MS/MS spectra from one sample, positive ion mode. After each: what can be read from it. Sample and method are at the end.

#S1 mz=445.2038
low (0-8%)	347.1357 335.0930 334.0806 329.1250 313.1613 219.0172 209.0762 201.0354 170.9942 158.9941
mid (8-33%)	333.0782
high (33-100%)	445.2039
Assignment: [M+Na]+ of C19H34O10; a weak lead is 1-Octen-3-yl primeveroside, C=CC(CCCCC)OC1OC(COC2OCC(O)C(O)C2O)C(O)C(O)C1O or something close to it. Class: Fatty Acyls. Elutes at 4.4 min.
Ranked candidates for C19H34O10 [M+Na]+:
- 1-Octen-3-yl primeveroside, C=CC(CCCCC)OC1OC(COC2OCC(O)C(O)C2O)C(O)C(O)C1O 32%
- something else 68%
Assigned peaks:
- 333.0782 = C11H18NaO10+
- 445.2039 = precursor

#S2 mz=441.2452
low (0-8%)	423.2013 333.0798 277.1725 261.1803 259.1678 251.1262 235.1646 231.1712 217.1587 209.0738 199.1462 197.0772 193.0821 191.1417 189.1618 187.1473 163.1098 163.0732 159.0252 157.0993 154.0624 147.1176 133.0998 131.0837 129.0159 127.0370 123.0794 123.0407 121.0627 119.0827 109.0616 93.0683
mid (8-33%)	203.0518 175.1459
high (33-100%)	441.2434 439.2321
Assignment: The ion is C21H38NaO8+. This scan alone may not settle the call. Elutes at 4.4 min.

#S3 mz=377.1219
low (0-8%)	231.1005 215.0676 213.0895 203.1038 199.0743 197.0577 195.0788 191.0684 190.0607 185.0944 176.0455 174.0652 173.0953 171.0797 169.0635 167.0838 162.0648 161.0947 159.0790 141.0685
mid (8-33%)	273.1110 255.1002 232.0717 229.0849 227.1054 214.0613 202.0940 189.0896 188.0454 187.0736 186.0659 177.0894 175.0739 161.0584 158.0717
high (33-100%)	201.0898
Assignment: Likely formula C19H20O8 ([M+H]+, ion C19H21O8+). Elutes at 4.5 min.
Assigned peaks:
- 141.0685 = C11H9+
- 159.0790 = C11H11O+
- 161.0584 = C10H9O2+
- 161.0947 = C11H13O+
- 167.0838 = C13H11+
- 169.0635 = C12H9O+
- 171.0797 = C12H11O+
- 173.0953 = C12H13O+
- 175.0739 = C11H11O2+
- 177.0894 = C11H13O2+
- 185.0944 = C13H13O+
- 187.0736 = C12H11O2+
- 189.0896 = C12H13O2+
- 191.0684 = C11H11O3+
- 195.0788 = C14H11O+
- 197.0577 = C13H9O2+
- 199.0743 = C13H11O2+
- 201.0898 = C13H13O2+
- 203.1038 = C13H15O2+
- 213.0895 = C14H13O2+
- 227.1054 = C15H15O2+
- 229.0849 = C14H13O3+
- 231.1005 = C14H15O3+
- 255.1002 = C16H15O3+
- 273.1110 = C16H17O4+

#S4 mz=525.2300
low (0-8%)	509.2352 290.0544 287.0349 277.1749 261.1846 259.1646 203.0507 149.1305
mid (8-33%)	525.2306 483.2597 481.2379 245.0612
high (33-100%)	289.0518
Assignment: Likely formula C24H38O11 ([M+Na]+, ion C24H38NaO11+). Elutes at 4.5 min.
Assigned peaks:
- 481.2379 = C23H38NaO9+

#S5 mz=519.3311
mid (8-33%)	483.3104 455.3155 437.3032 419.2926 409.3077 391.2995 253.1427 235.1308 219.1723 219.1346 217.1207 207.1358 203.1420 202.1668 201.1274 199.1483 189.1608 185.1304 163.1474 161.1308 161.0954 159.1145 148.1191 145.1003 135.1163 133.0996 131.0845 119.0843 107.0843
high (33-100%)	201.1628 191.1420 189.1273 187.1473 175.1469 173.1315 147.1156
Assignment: [M+H]+ of C30H46O7; a weak lead is CC1(C)CCC2(C(=O)O)CCC3(C)C(=CCC4C5(C)CC(O)C(O)C(C)(C(=O)O)C5CCC43C)C2C1O or something close to it. Class: Prenol lipids. Elutes at 4.6 min.
Assigned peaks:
- 107.0843 = C8H11+
- 119.0843 = C9H11+
- 131.0845 = C10H11+
- 133.0996 = C10H13+
- 135.1163 = C10H15+
- 145.1003 = C11H13+
- 147.1156 = C11H15+
- 159.1145 = C12H15+
- 161.0954 = C11H13O+
- 161.1308 = C12H17+
- 163.1474 = C12H19+
- 173.1315 = C13H17+
- 175.1469 = C13H19+
- 185.1304 = C14H17+
- 187.1473 = C14H19+
- 189.1273 = C13H17O+
- 189.1608 = C14H21+
- 191.1420 = C13H19O+
- 199.1483 = C15H19+
- 201.1274 = C14H17O+
- 201.1628 = C15H21+
- 203.1420 = C14H19O+
- 207.1358 = C13H19O2+
- 217.1207 = C14H17O2+
- 219.1346 = C14H19O2+
- 219.1723 = C15H23O+
- 235.1308 = C14H19O3+
- 253.1427 = C14H21O4+
- 437.3032 = C29H41O3+
- 455.3155 = C29H43O4+
- 483.3104 = C30H43O5+

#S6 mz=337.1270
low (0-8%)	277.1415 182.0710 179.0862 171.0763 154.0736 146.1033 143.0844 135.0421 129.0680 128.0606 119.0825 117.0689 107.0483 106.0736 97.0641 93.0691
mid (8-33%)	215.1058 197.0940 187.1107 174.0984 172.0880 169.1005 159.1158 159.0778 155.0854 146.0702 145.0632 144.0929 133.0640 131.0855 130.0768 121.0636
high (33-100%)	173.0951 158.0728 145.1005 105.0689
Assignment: Likely formula C17H20O7 ([M+H]+, ion C17H21O7+). Elutes at 4.7 min.
Assigned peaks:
- 93.0691 = C7H9+
- 97.0641 = C6H9O+
- 105.0689 = C8H9+
- 107.0483 = C7H7O+
- 117.0689 = C9H9+
- 121.0636 = C8H9O+
- 129.0680 = C10H9+
- 131.0855 = C10H11+
- 133.0640 = C9H9O+
- 143.0844 = C11H11+
- 145.0632 = C10H9O+
- 145.1005 = C11H13+
- 155.0854 = C12H11+
- 159.0778 = C11H11O+
- 159.1158 = C12H15+
- 169.1005 = C13H13+
- 173.0951 = C12H13O+
- 187.1107 = C13H15O+
- 197.0940 = C14H13O+
- 215.1058 = C14H15O2+

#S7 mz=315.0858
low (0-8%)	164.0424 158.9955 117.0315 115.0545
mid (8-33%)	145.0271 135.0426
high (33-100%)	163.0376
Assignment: Likely formula C17H14O6 ([M+H]+, ion C17H15O6+). Elutes at 5.0 min.
Ranked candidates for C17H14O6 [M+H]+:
- 3,4-Dihydroxycinnamoyl-(Z)-2-(3,4-dihydroxyphenyl)ethenol, O=C(C=Cc1ccc(O)c(O)c1)OC=Cc1ccc(O)c(O)c1 27%
- O=C(C=Cc1ccc(O)c(O)c1)Cc1ccc(O)cc1C(=O)O 6%
- O=C(C=Cc1ccc(O)c(O)c1)OC=Cc1cc(O)cc(O)c1 4%
- something else 63%
Assigned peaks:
- 117.0315 = C8H5O+
- 135.0426 = C8H7O2+
- 145.0271 = C9H5O2+
- 163.0376 = C9H7O3+

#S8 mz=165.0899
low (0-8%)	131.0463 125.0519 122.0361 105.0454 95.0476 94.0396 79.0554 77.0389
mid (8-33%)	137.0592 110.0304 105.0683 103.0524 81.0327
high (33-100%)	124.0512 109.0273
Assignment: The ion is C10H13O2+. Class: Phenols. Elutes at 5.2 min.
Assigned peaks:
- 81.0327 = C5H5O+
- 103.0524 = C8H7+
- 105.0683 = C8H9+
- 109.0273 = C6H5O2+
- 131.0463 = C9H7O+

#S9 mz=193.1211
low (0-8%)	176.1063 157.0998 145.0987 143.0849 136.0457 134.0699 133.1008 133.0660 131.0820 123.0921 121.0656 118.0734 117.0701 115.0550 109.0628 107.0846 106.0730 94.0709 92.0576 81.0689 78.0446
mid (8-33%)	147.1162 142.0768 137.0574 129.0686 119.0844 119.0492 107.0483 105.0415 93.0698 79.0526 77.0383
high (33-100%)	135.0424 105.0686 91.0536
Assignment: Tentatively Senkyunolide A, CCCCC1OC(=O)C2=C1CCC=C2 (C12H16O2, [M+H]+). Elutes at 5.8 min.
Ranked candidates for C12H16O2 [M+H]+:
- Senkyunolide A, CCCCC1OC(=O)C2=C1CCC=C2 55%
- 3-butan-2-yl-4,5-dihydro-3H-2-benzofuran-1-one, CCC(C)C1OC(=O)C2=C1CCC=C2 5%
- something else 40%
Assigned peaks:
- 77.0383 = C6H5+
- 79.0526 = C6H7+
- 81.0689 = C6H9+
- 91.0536 = C7H7+
- 93.0698 = C7H9+
- 105.0686 = C8H9+
- 107.0483 = C7H7O+
- 109.0628 = C7H9O+
- 117.0701 = C9H9+
- 119.0492 = C8H7O+
- 119.0844 = C9H11+
- 121.0656 = C8H9O+
- 129.0686 = C10H9+
- 133.1008 = C10H13+
- 135.0424 = C8H7O2+
- 143.0849 = C11H11+
- 145.0987 = C11H13+
- 147.1162 = C11H15+
- 157.0998 = C12H13+

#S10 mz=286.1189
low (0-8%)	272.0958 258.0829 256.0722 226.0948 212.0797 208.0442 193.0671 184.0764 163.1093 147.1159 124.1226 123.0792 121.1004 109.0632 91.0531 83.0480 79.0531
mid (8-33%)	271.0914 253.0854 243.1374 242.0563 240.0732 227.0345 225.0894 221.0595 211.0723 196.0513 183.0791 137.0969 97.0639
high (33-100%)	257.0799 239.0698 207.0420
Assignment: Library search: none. Formula candidates: C15H16N3O3+ (score 0.41, explains 82%); C13H21NO4P+ (score 0.26, explains 84%). Elutes at 6.8 min.

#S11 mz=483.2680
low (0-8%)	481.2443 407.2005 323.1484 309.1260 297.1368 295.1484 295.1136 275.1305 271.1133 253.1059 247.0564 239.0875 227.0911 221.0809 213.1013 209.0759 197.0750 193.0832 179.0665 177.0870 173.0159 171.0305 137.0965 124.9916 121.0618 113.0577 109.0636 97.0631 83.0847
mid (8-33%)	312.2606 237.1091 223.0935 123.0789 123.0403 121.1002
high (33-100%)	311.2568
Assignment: Likely formula C22H43O9P ([M+H]+, ion C22H44O9P+). This scan alone may not settle the call. Elutes at 6.9 min.
Assigned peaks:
- 83.0847 = C6H11+
- 97.0631 = C6H9O+
- 109.0636 = C7H9O+
- 113.0577 = C6H9O2+
- 121.1002 = C9H13+
- 123.0789 = C8H11O+
- 137.0965 = C9H13O+
- 193.0832 = C11H13O3+
- 221.0809 = C12H13O4+
- 223.0935 = C12H15O4+
- 227.0911 = C11H15O5+
- 237.1091 = C13H17O4+
- 239.0875 = C12H15O5+
- 253.1059 = C13H17O5+
- 311.2568 = C19H35O3+

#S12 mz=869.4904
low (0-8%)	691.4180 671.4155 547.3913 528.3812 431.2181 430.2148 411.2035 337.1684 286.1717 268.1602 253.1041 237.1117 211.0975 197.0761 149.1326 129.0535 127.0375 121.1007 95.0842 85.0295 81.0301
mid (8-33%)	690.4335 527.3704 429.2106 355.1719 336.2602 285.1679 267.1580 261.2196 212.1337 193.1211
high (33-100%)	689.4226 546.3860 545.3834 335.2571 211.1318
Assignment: Tentatively the lipid LPA 18:2 (C21H39O7P, [2M+H]+). This ion alone may not settle the call. Elutes at 7.0 min.
Assigned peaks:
- 149.1326 = C11H17+
- 193.1211 = C12H17O2+
- 211.1318 = C12H19O3+
- 261.2196 = C18H29O+
- 267.1580 = C15H23O4+
- 285.1679 = C15H25O5+
- 545.3834 = C30H59O4P2+
- 689.4226 = C36H67O8P2+

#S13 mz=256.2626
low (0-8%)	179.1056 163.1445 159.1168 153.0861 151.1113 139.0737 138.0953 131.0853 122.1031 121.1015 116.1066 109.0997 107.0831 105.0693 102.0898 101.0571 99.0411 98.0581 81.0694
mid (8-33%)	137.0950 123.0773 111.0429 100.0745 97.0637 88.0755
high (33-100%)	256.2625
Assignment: Likely formula C16H33NO ([M+H]+, ion C16H34NO+). Elutes at 8.3 min.

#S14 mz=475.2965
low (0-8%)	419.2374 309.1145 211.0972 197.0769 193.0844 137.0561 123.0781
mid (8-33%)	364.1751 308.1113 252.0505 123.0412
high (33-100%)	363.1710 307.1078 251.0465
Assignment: Likely formula C28H43O4P ([M+H]+, ion C28H44O4P+). Class: Organic phosphoric acids and derivatives. Elutes at 8.3 min.
Ranked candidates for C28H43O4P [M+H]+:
- bis(2,4-ditert-butylphenyl) hydrogen phosphate, CC(C)(C)c1ccc(OP(=O)(O)Oc2ccc(C(C)(C)C)cc2C(C)(C)C)c(C(C)(C)C)c1 30%
- bis(2,6-ditert-butylphenyl) hydrogen phosphate, CC(C)(C)c1cccc(C(C)(C)C)c1OP(=O)(O)Oc1c(C(C)(C)C)cccc1C(C)(C)C 7%
- CC(C)(C)CC(C)(C)c1ccc(OP(=O)(O)Oc2ccc(C(C)(C)CC(C)(C)C)cc2)cc1 4%
- bis(3,5-ditert-butylphenyl) hydrogen phosphate, CC(C)(C)c1cc(OP(=O)(O)Oc2cc(C(C)(C)C)cc(C(C)(C)C)c2)cc(C(C)(C)C)c1 3%
- something else 56%
Assigned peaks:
- 307.1078 = C16H20O4P+
- 363.1710 = C20H28O4P+

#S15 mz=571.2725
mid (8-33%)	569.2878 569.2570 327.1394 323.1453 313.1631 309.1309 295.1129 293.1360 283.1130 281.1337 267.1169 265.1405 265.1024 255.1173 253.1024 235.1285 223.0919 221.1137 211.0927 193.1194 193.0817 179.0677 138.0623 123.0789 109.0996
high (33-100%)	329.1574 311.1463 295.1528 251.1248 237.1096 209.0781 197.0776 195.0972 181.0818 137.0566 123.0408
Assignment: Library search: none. Formula candidates: C26H44NaO12+ (score 0.08, explains 96%). Elutes at 9.9 min.

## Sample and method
Source given for the study: food metagenome
Mass spectrometer: maXis
Study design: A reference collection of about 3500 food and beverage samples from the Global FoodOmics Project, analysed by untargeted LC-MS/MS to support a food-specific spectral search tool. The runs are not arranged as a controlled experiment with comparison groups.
Material: food and beverage
Extract: ethanol
Method: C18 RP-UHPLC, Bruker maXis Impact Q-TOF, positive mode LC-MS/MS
Dataset: Global Foodomics dataset 3500
